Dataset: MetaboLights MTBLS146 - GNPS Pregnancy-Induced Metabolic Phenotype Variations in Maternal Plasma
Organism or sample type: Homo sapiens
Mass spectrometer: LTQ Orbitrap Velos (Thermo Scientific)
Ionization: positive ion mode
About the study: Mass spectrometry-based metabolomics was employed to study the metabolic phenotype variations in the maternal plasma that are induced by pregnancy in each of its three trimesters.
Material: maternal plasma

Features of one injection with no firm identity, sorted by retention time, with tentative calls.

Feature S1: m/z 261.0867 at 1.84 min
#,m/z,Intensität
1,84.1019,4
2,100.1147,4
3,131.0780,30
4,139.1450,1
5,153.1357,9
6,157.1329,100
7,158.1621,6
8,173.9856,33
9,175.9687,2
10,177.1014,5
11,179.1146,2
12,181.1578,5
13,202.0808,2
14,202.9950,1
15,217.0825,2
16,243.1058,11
[M+Na]+ of C8H18N2O4S, probably 4-(2-Hydroxyethyl)-1-piperazineethanesulfonic acid, O=S(=O)(O)CCN1CCN(CCO)CC1. Class: Diazinanes. This scan alone may not settle the call. Estimated probability 0.87.
Structure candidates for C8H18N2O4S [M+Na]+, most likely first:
- 0.87 4-(2-Hydroxyethyl)-1-piperazineethanesulfonic acid, O=S(=O)(O)CCN1CCN(CCO)CC1
- 0.13 not listed
Annotated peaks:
- 153.1357: C7H18N2Na+
- 157.1329: C8H17N2O+ (*CCN1CCN(CCO)CC1)

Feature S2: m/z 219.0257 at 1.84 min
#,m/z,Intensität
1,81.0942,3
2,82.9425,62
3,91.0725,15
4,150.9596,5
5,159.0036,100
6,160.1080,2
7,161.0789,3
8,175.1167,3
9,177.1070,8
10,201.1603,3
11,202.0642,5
Likely inorganic or metal-containing ion. This scan alone may not settle the call. Estimated probability 0.78.

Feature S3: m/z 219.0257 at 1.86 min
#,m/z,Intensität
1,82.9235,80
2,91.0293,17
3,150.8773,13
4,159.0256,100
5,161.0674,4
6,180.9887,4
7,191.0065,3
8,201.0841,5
Likely inorganic or metal-containing ion. This scan alone may not settle the call. Estimated probability 0.78.

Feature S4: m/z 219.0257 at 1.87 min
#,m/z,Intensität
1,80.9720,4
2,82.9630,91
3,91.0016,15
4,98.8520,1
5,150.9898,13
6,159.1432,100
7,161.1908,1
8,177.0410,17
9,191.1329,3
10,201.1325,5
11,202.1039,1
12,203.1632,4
Likely inorganic or metal-containing ion. This scan alone may not settle the call. Estimated probability 0.77.

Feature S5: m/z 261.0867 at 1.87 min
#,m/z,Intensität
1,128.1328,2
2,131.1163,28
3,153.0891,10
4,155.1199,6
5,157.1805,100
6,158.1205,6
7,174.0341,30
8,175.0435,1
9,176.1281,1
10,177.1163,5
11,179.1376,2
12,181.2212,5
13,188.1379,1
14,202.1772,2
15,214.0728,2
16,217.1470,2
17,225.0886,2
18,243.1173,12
Composition C8H18N2NaO4S+; not identified further. This scan alone may not settle the call. Some main peaks are unassigned, so the spectrum may be mixed.

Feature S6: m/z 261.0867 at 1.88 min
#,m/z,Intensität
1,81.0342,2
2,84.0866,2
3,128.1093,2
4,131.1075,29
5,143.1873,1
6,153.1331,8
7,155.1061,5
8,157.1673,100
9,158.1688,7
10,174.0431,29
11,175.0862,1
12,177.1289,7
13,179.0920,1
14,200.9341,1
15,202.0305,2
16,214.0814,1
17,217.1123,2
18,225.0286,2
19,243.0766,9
Composition C8H18N2NaO4S+; not identified further. This scan alone may not settle the call. Some main peaks are unassigned, so the spectrum may be mixed.

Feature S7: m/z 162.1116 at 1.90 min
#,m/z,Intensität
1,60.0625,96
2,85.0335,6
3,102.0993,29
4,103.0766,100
Tentative composition C7H16NO3+. This scan alone may not settle the call. Some main peaks are unassigned, so the spectrum may be mixed.

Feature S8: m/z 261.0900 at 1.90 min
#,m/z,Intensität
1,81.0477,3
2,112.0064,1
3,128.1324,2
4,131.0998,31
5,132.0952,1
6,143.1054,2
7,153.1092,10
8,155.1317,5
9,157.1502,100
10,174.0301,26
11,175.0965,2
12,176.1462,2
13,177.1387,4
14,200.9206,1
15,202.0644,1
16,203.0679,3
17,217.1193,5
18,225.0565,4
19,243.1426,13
Composition C8H18N2NaO4S+; not identified further. This scan alone may not settle the call. Some main peaks are unassigned, so the spectrum may be mixed.

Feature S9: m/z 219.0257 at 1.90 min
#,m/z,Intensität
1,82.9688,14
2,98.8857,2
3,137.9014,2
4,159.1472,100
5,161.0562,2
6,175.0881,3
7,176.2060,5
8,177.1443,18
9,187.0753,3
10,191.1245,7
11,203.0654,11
Likely inorganic or metal-containing ion. This scan alone may not settle the call. Estimated probability 0.78.

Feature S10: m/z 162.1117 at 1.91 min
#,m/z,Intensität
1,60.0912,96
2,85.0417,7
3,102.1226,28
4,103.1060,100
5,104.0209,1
Tentative composition C7H16NO3+. This scan alone may not settle the call. Some main peaks are unassigned, so the spectrum may be mixed.

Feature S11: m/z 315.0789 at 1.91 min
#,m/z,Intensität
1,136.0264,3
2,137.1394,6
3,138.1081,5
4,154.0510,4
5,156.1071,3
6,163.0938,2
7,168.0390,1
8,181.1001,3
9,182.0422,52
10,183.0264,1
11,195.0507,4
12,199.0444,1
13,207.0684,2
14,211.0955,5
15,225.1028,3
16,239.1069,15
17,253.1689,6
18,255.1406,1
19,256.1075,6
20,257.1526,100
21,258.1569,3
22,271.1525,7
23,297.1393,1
Tentative composition C10H16N2NaO8+. This scan alone may not settle the call. Some main peaks are unassigned, so the spectrum may be mixed.

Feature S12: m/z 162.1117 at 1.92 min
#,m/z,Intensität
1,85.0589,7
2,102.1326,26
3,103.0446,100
Tentative composition C7H16NO3+. This scan alone may not settle the call. Some main peaks are unassigned, so the spectrum may be mixed.

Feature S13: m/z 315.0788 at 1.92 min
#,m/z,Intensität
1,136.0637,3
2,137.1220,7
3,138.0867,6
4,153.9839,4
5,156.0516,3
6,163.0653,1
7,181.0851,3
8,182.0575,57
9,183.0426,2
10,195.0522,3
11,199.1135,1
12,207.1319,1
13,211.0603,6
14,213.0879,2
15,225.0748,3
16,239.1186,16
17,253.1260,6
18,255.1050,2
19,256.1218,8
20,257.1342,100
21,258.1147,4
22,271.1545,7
Tentative composition C10H16N2NaO8+. This scan alone may not settle the call. Some main peaks are unassigned, so the spectrum may be mixed.

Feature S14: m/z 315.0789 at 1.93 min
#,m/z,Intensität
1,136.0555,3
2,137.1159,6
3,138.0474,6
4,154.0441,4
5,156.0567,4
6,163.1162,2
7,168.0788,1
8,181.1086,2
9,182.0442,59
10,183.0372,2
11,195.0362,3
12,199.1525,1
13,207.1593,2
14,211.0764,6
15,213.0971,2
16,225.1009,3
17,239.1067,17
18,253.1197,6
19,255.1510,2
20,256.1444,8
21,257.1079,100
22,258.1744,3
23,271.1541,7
Composition C10H16N2NaO8+; not identified further. This scan alone may not settle the call. Some main peaks are unassigned, so the spectrum may be mixed.

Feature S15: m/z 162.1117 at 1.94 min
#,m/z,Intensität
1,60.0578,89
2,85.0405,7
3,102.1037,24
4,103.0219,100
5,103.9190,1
Tentative composition C7H16NO3+. This scan alone may not settle the call. Estimated probability 0.83.

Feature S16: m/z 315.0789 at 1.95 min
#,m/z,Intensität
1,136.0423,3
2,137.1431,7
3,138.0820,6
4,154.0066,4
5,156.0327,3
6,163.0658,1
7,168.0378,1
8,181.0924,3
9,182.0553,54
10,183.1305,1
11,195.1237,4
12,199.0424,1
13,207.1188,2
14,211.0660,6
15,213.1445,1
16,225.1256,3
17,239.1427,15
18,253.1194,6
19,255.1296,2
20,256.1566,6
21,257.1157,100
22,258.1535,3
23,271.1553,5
Tentative composition C10H16N2NaO8+. This scan alone may not settle the call. Some main peaks are unassigned, so the spectrum may be mixed.
